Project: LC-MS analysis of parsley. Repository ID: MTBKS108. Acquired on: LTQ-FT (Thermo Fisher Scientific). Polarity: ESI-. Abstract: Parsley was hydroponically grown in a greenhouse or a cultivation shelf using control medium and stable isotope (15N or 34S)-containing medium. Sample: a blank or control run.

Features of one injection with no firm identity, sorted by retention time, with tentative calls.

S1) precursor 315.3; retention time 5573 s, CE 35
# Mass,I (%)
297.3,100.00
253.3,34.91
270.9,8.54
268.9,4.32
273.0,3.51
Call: Tentative composition C18H35O4-. The call may need more than this one scan.

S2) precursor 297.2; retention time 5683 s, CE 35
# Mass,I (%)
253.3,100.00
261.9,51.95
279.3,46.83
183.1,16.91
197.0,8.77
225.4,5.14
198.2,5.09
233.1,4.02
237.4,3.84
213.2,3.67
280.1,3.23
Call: Tentative composition C18H33O3-. This ion alone may not settle the call.

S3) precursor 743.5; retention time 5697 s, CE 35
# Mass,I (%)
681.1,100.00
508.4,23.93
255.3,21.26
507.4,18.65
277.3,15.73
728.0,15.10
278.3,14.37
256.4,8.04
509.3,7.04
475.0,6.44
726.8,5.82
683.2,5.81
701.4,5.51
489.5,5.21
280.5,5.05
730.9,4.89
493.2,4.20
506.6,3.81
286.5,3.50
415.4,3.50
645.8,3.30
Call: Tentative composition C38H73NaO10P-. This ion alone may not settle the call.
